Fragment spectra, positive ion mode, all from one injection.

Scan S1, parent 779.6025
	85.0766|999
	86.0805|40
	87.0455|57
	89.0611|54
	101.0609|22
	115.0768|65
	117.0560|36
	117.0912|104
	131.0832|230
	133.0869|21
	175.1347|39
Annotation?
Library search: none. Formula: undetermined. Small ions: 117.0912 C6H13O2+, 85.0766 C4H9N2+. RT 6.2 min.

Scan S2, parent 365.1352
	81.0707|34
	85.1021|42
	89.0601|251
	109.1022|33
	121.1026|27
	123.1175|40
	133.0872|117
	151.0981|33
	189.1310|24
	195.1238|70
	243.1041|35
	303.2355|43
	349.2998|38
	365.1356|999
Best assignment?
Tentative composition C20H22NaO5+. (p = 0.51). RT 6.2 min.
Peak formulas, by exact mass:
  365.1356 C20H22NaO5+ precursor
  123.1175 C9H15+
  109.1022 C8H13+
  85.1021 C6H13+
  81.0707 C6H9+

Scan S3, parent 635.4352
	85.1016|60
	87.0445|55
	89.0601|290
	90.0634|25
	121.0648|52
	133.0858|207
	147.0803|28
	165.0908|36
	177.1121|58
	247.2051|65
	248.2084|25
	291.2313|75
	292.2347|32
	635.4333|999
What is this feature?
Tentative composition C33H63O11+. This ion alone may not settle the call. (p = 0.85). RT 5.4 min.
Peak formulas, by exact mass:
  635.4333 C33H63O11+ precursor
  291.2313 C19H31O2+
  247.2051 C17H27O+
  177.1121 C8H17O4+
  165.0908 C10H13O2+
  147.0803 C10H11O+
  133.0858 C6H13O3+
  121.0648 C8H9O+
  89.0601 C4H9O2+
  87.0445 C4H7O2+
  85.1016 C6H13+

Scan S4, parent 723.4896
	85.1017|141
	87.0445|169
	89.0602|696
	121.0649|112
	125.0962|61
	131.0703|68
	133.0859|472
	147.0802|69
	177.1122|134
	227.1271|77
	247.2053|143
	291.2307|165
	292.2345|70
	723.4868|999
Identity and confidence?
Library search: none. Formula: undetermined. Small ions: 121.0649 C8H9O+, 89.0602 C4H9O2+, 87.0445 C4H7O2+, 85.1017 C6H13+. Commonly read as 89.0602 (polyethylene glycol unit), though other structures fit. RT 5.4 min.

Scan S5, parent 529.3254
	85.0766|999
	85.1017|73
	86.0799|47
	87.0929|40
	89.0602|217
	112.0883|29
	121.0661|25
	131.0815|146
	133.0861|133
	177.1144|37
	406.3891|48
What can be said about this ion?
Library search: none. Candidate ion formulas, none certain: C30H45N2O6+ (67% of fragment height). Small ions: 133.0861 C6H13O3+, 131.0815 C5H11N2O2+, 89.0602 C4H9O2+, 85.1017 C6H13+, 85.0766 C4H9N2+. Commonly read as 89.0602 (polyethylene glycol unit), though other structures fit. RT 6.1 min.

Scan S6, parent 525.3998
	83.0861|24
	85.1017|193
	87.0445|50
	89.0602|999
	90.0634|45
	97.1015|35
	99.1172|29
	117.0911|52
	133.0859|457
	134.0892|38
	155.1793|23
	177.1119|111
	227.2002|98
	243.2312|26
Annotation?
Tentative composition C27H57O9+. (p = 0.76). RT 5.4 min.
Peak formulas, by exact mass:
  227.2002 C14H27O2+
  177.1119 C8H17O4+
  133.0859 C6H13O3+
  117.0911 C6H13O2+
  89.0602 C4H9O2+
  87.0445 C4H7O2+
  85.1017 C6H13+

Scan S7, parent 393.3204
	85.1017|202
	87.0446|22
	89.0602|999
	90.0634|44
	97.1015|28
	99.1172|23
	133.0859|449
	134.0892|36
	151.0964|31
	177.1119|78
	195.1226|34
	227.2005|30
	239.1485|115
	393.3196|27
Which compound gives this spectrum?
[M+H]+ of C21H44O6; a weak lead is 2-[2-[2-[2-(2-undecoxyethoxy)ethoxy]ethoxy]ethoxy]ethanol, CCCCCCCCCCCOCCOCCOCCOCCOCCO or something close to it. (p = 0.52). RT 5.4 min.
Candidates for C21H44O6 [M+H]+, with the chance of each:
  52% 2-[2-[2-[2-(2-undecoxyethoxy)ethoxy]ethoxy]ethoxy]ethanol, CCCCCCCCCCCOCCOCCOCCOCCOCCO
  4% CCCCCCCCC(C)COCCOCCOCCOCCOCCO
  3% CCCCCCCC(C)CCOCCOCCOCCOCCOCCO
  3% CCCCCCC(C)CCCOCCOCCOCCOCCOCCO
  38% other
Peak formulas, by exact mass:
  393.3196 C21H45O6+ precursor
  239.1485 C10H23O6+ loss of C11H22
  85.1017 C6H13+

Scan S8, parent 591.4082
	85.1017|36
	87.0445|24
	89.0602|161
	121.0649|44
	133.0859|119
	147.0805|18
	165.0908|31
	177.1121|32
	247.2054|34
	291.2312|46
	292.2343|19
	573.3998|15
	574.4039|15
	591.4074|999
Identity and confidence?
Ion C29H60NaO10+, likely [M+Na]+ of C29H60O10; structure open. This ion alone may not settle the call. (p = 0.90). RT 5.4 min.
Peak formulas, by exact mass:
  591.4074 C29H60NaO10+ precursor
  573.3998 C29H58NaO9+ loss of H2O
  247.2054 C17H27O+
  177.1121 C8H17O4+
  165.0908 C10H13O2+
  147.0805 C10H11O+
  133.0859 C6H13O3+
  121.0649 C8H9O+
  89.0602 C4H9O2+
  87.0445 C4H7O2+
  85.1017 C6H13+

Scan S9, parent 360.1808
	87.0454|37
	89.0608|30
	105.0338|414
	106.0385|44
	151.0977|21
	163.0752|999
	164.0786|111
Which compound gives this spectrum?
Tentatively Di(propylene glycol) dibenzoate, CC(COCC(C)OC(=O)c1ccccc1)OC(=O)c1ccccc1 (C20H22O5, [M+NH4]+). Class: Benzene and substituted derivatives. (p = 0.63). RT 6.1 min.
Candidates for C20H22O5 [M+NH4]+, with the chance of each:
  63% Di(propylene glycol) dibenzoate, CC(COCC(C)OC(=O)c1ccccc1)OC(=O)c1ccccc1
  14% 2-(2-benzoyloxypropoxy)propyl benzoate, CC(COC(=O)c1ccccc1)OCC(C)OC(=O)c1ccccc1
  6% 2-(1-benzoyloxypropan-2-yloxy)propyl benzoate, CC(COC(=O)c1ccccc1)OC(C)COC(=O)c1ccccc1
  4% 3-(3-benzoyloxypropoxy)propyl benzoate, O=C(OCCCOCCCOC(=O)c1ccccc1)c1ccccc1
  13% other
Peak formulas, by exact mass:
  163.0752 C10H11O2+ loss of C10H15NO3
  105.0338 C7H5O+

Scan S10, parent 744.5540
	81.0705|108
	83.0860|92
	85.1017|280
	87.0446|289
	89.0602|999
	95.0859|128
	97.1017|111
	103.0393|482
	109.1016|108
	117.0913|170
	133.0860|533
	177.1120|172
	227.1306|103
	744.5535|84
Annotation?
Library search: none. Formula: undetermined. Small ions: 133.0860 C6H13O3+, 117.0913 C6H13O2+, 109.1016 C8H13+, 103.0393 C4H7O3+, 97.1017 C7H13+, 95.0859 C7H11+, 89.0602 C4H9O2+, 87.0446 C4H7O2+, 85.1017 C6H13+, 83.0860 C6H11+, 81.0705 C6H9+. Commonly read as 133.0860 (polyethylene glycol unit), 89.0602 (polyethylene glycol unit), though other structures fit. RT 5.8 min.

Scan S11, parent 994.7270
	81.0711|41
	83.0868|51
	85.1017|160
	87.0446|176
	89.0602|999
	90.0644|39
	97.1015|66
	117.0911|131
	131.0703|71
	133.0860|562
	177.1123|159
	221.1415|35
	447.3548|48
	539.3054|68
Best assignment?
Ion C49H104NO18+, likely [M+NH4]+ of C49H100O18; structure open. (p = 0.81). RT 5.8 min.
Candidates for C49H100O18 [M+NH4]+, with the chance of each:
  44% CCCCCCCCCCCCCCCOCCOCCOCCOCCOCCOCCOCCOCCOCCOCCOCCOCCOCCOCCOCCOCCOCCO
  56% other
Peak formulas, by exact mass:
  177.1123 C8H17O4+
  133.0860 C6H13O3+
  131.0703 C6H11O3+
  117.0911 C6H13O2+
  97.1015 C7H13+
  89.0602 C4H9O2+
  87.0446 C4H7O2+
  85.1017 C6H13+

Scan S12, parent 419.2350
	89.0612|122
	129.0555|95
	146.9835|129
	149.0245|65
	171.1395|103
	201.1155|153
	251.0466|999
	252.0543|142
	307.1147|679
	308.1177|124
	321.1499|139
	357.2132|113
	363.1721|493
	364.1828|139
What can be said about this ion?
Ion C24H36O4P+, likely [M+H]+ of C24H35O4P; structure open. This scan alone may not settle the call. (p = 0.80). RT 6.5 min.
Candidates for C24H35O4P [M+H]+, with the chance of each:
  16% CC(C)(C)c1ccc(OP(=O)(O)Oc2ccccc2C(C)(C)C)c(C(C)(C)C)c1
  4% CC(C)(C)c1ccc(OP(=O)(O)Oc2ccc(C(C)(C)C)cc2C(C)(C)C)cc1 (in silico)
  80% other
Peak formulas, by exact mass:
  363.1721 C20H28O4P+ loss of C4H8
  252.0543 C12H13O4P+•
  251.0466 C12H12O4P+ loss of C12H24
  146.9835 C4H4O4P+

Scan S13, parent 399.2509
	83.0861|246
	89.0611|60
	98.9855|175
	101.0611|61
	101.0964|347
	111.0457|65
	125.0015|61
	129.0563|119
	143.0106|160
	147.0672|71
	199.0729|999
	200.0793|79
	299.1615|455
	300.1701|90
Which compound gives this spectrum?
Tentatively Tri(butoxyethyl)phosphate, CCCCOCCOP(=O)(OCCOCCCC)OCCOCCCC (C18H39O7P, [M+H]+). (p = 0.53). RT 6.9 min.
Candidates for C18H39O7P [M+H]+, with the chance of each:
  53% Tri(butoxyethyl)phosphate, CCCCOCCOP(=O)(OCCOCCCC)OCCOCCCC
  47% other
Peak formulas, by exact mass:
  299.1615 C12H28O6P+ loss of C6H12O
  199.0729 C6H16O5P+
  143.0106 C2H8O5P+
  101.0964 C6H13O+
  83.0861 C6H11+

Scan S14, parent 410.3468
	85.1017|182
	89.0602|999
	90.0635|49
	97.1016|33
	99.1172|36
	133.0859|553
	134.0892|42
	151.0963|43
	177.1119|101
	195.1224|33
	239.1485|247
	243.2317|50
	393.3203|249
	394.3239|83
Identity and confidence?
[M+NH4]+ of C21H44O6; a weak lead is 2-[2-[2-[2-(2-undecoxyethoxy)ethoxy]ethoxy]ethoxy]ethanol, CCCCCCCCCCCOCCOCCOCCOCCOCCO or something close to it. Class: Organooxygen compounds. (p = 0.66). RT 5.4 min.
Candidates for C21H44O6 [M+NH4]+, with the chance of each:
  66% 2-[2-[2-[2-(2-undecoxyethoxy)ethoxy]ethoxy]ethoxy]ethanol, CCCCCCCCCCCOCCOCCOCCOCCOCCO
  5% CC(C)CCCCCCCCOCCOCCOCCOCCOCCO
  29% other
Peak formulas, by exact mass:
  393.3203 C21H45O6+ loss of NH3
  239.1485 C10H23O6+ loss of C11H25N
  151.0963 C6H15O4+
  85.1017 C6H13+

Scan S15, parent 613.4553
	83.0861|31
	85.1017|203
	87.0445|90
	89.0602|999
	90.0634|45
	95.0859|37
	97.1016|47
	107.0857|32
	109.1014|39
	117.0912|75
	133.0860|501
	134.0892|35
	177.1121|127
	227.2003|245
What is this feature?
[M+H]+ of C31H64O11; a weak lead is CCCCCCCCCCCOCCOCCOCCOCCOCCOCCOCCOCCOCCOCCO or something close to it. (p = 0.57). RT 5.4 min.
Candidates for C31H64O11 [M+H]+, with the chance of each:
  57% CCCCCCCCCCCOCCOCCOCCOCCOCCOCCOCCOCCOCCOCCO
  43% other
Peak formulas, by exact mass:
  227.2003 C14H27O2+
  177.1121 C8H17O4+
  133.0860 C6H13O3+
  117.0912 C6H13O2+
  97.1016 C7H13+
  89.0602 C4H9O2+
  87.0445 C4H7O2+
  85.1017 C6H13+

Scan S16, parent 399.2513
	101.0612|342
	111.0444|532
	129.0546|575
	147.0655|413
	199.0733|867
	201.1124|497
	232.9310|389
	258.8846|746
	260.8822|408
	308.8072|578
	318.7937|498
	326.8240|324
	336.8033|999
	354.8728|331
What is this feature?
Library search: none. Formula: undetermined. Small ions: 111.0444 C6H7O2+. RT 7.9 min.

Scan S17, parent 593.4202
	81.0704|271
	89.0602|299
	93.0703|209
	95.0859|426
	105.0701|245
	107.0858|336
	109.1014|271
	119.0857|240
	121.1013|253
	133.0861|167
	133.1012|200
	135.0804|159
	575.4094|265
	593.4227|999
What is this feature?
Tentative composition C38H57O5+. This ion alone may not settle the call. (p = 0.59). RT 5.6 min.
Peak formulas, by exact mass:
  593.4227 C38H57O5+ precursor
  575.4094 C38H55O4+ loss of H2O
  133.1012 C10H13+
  121.1013 C9H13+
  119.0857 C9H11+
  109.1014 C8H13+
  107.0858 C8H11+
  105.0701 C8H9+
  95.0859 C7H11+
  93.0703 C7H9+
  81.0704 C6H9+

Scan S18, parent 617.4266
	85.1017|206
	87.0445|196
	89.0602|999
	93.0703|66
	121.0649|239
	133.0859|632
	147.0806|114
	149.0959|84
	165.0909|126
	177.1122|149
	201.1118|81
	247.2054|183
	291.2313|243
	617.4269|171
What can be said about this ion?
Likely Nonoxynol-9, CCCCCCCCCc1ccc(OCCOCCOCCOCCOCCOCCOCCOCCOCCO)cc1 (C33H60O10, [M+H]+). (p = 0.71). RT 5.4 min.
Candidates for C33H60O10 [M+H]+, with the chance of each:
  71% Nonoxynol-9, CCCCCCCCCc1ccc(OCCOCCOCCOCCOCCOCCOCCOCCOCCO)cc1
  4% CCC(C)CC(C)(CC)c1ccc(OCCOCCOCCOCCOCCOCCOCCOCCOCCO)cc1
  25% other
Peak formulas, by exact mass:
  617.4269 C33H61O10+ precursor
  291.2313 C19H31O2+ (*CCOCCOc1ccc(CCCCCCCCC)cc1)
  247.2054 C17H27O+ (*CCOc1ccc(CCCCCCCCC)cc1)
  201.1118 C10H17O4+
  177.1122 C8H17O4+ (*CCOCCOCCOCCO)
  165.0909 C10H13O2+
  149.0959 C10H13O+
  147.0806 C10H11O+
  133.0859 C6H13O3+ (*CCOCCOCCO)
  121.0649 C8H9O+
  93.0703 C7H9+
  89.0602 C4H9O2+ (*CCOCCO)
  87.0445 C4H7O2+
  85.1017 C6H13+ (*CCCCCC)

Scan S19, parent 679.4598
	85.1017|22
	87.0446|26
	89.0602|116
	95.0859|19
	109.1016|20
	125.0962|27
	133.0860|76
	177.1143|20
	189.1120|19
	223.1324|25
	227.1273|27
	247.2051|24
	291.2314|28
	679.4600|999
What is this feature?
[M+Na]+ of C33H68O12; a weak lead is CCCCCCCCCCCOCCOCCOCCOCCOCCOCCOCCOCCOCCOCCOCCO or something close to it. This ion alone may not settle the call. (p = 0.56). RT 5.4 min.
Peak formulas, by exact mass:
  679.4600 C33H68NaO12+ precursor
  291.2314 C19H31O2+
  247.2051 C17H27O+
  227.1273 C12H19O4+
  223.1324 C13H19O3+
  189.1120 C9H17O4+
  133.0860 C6H13O3+
  109.1016 C8H13+
  95.0859 C7H11+
  89.0602 C4H9O2+
  87.0446 C4H7O2+
  85.1017 C6H13+

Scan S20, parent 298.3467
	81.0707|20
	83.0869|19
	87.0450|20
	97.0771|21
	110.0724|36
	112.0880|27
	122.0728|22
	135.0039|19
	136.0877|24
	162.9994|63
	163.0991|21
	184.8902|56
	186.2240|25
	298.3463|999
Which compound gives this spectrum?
Tentative composition C20H44N+. RT 7.6 min.

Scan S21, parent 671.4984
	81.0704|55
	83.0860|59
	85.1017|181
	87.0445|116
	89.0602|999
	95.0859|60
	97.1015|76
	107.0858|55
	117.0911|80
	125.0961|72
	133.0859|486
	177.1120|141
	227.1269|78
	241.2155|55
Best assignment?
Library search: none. Formula: undetermined. Small ions: 117.0911 C6H13O2+, 107.0858 C8H11+, 97.1015 C7H13+, 95.0859 C7H11+, 89.0602 C4H9O2+, 87.0445 C4H7O2+, 85.1017 C6H13+, 83.0860 C6H11+, 81.0704 C6H9+. Commonly read as 89.0602 (polyethylene glycol unit), though other structures fit. RT 5.5 min.

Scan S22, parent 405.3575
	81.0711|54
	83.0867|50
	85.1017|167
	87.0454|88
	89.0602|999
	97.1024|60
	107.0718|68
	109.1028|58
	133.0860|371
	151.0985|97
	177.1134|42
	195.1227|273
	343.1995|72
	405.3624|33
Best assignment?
Ion C23H49O5+, likely [M+H]+ of C23H48O5; structure open. This scan alone may not settle the call. (p = 0.87). RT 5.9 min.
Candidates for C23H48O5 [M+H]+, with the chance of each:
  32% 2-[2-[2-(2-pentadecoxyethoxy)ethoxy]ethoxy]ethanol, CCCCCCCCCCCCCCCOCCOCCOCCOCCO
  7% CC(C)CCCC(C)CCCC(C)CCOCCOCCOCCOCCO
  61% other
Peak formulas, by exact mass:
  405.3624 C23H49O5+ precursor
  195.1227 C8H19O5+
  85.1017 C6H13+

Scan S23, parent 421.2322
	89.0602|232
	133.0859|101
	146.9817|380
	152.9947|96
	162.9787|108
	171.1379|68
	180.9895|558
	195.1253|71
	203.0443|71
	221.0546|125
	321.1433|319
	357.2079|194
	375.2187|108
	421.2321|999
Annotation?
Ion formula C18H39NaO7P+; adduct and structure open. RT 6.0 min.

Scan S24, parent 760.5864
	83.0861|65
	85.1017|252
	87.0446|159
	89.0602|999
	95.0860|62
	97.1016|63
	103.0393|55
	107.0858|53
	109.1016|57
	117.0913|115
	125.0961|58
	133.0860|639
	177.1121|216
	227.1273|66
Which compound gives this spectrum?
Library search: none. Formula: undetermined. Small ions: 133.0860 C6H13O3+, 117.0913 C6H13O2+, 109.1016 C8H13+, 107.0858 C8H11+, 103.0393 C4H7O3+, 97.1016 C7H13+, 95.0860 C7H11+, 89.0602 C4H9O2+, 87.0446 C4H7O2+, 85.1017 C6H13+, 83.0861 C6H11+. Commonly read as 133.0860 (polyethylene glycol unit), 89.0602 (polyethylene glycol unit), though other structures fit. RT 5.6 min.

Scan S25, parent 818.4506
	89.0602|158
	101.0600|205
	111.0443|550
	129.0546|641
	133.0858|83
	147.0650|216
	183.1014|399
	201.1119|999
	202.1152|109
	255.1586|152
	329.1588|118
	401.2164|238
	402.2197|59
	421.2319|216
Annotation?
Tentative composition C40H68NO16+. (p = 0.73). RT 5.4 min.
Peak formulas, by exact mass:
  401.2164 C20H33O8+
  329.1588 C16H25O7+
  255.1586 C14H23O4+
  201.1119 C10H17O4+
  183.1014 C10H15O3+
  147.0650 C6H11O4+
  133.0858 C6H13O3+
  129.0546 C6H9O3+
  111.0443 C6H7O2+
  101.0600 C5H9O2+
  89.0602 C4H9O2+

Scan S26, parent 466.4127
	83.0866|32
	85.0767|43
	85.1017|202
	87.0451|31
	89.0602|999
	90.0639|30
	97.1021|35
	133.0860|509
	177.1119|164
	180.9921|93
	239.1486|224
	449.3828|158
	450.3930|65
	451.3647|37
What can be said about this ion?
[M+NH4]+ of C25H52O6; a weak lead is CCCCCCCCCCCCCCCOCCOCCOCCOCCOCCO or something close to it. (p = 0.53). RT 6.3 min.
Candidates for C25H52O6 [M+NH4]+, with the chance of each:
  53% CCCCCCCCCCCCCCCOCCOCCOCCOCCOCCO
  47% other
Peak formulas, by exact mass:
  449.3828 C25H53O6+ loss of NH3
  239.1486 C10H23O6+
  85.1017 C6H13+

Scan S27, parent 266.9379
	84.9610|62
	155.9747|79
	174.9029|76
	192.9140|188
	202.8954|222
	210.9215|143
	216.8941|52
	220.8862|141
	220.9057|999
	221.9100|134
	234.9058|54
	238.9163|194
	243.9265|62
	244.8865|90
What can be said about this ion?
Reads as inorganic or metal-containing ion. (p = 0.80). RT 7.9 min.

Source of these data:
Organism: Homo sapiens
Mass spectrometer: Q Exactive
Preparation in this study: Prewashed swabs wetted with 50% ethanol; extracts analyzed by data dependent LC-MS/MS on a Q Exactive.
Material: skin and surface swab
Extract: 50% ethanol swab
Study: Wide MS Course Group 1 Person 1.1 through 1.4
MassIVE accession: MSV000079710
